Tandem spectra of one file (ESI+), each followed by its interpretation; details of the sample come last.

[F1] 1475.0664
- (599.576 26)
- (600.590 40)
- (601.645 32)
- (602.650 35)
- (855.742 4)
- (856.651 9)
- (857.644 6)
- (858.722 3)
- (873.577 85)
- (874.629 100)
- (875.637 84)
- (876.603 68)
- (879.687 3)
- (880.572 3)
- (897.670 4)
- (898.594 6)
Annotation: Tentative composition C81H154NO17P2+. This scan alone may not settle the call. Much of the strong signal is not assigned to this ion. Retention 66.7 min.

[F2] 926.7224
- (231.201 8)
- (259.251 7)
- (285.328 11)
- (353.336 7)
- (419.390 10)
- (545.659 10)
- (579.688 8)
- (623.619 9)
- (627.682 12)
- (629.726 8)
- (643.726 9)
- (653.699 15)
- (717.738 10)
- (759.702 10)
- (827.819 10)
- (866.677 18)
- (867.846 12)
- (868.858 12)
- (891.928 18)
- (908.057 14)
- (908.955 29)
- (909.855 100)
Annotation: Tentative composition C60H96NO6+. Much of the strong signal is not assigned to this ion. Retention 66.8 min.

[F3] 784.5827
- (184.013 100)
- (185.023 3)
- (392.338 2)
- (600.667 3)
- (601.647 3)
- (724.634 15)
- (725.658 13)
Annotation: Tentative composition C44H83NO8P+. Likely class: Glycerophospholipids. (p = 0.80). Retention 66.8 min.

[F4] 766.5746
- (184.030 100)
- (480.525 3)
- (526.429 11)
- (625.619 90) C43H79NO+•
- (641.802 3)
- (706.613 2)
- (707.681 21)
- (723.726 2)
- (748.739 3)
Annotation: Tentative composition C44H81NO7P+. This ion alone may not settle the call. (p = 0.61). Retention 66.9 min.

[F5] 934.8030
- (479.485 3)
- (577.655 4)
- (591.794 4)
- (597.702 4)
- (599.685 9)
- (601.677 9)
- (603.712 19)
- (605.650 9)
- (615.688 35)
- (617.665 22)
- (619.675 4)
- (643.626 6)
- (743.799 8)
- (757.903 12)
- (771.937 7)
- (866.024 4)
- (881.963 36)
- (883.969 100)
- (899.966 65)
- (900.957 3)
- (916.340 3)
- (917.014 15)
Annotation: Tentative composition C57H108NO8+. This scan alone may not settle the call. Much of the strong signal is not assigned to this ion. Retention 66.9 min.

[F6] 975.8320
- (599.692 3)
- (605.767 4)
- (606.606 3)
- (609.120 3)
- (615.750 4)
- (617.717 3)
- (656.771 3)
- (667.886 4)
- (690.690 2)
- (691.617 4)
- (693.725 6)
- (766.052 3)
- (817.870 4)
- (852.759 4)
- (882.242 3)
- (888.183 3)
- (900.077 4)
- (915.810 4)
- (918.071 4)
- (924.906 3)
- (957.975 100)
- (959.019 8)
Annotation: Tentative composition C59H111N2O8+. This ion alone may not settle the call. Much of the strong signal is not assigned to this ion. Retention 67.0 min.

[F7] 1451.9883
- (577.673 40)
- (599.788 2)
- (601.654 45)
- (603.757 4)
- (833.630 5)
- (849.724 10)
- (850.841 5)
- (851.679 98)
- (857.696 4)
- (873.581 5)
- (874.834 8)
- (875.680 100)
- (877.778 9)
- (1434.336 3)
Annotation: Tentative composition C81H145O17P2+. This ion alone may not settle the call. Much of the strong signal is not assigned to this ion. Retention 67.0 min.

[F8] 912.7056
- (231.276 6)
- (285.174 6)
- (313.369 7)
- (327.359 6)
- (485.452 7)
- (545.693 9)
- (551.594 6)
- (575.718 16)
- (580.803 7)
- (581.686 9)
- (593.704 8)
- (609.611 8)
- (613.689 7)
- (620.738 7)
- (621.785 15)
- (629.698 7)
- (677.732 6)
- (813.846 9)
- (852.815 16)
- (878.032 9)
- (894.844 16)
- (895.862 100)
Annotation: Tentative composition C59H94NO6+. This scan alone may not settle the call. Much of the strong signal is not assigned to this ion. Retention 67.3 min.

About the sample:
Sample origin: Papio anubis
Mass spectrometer: LTQ Orbitrap Velos (Thermo Scientific)
Material: fetal cardiac tissue
Title: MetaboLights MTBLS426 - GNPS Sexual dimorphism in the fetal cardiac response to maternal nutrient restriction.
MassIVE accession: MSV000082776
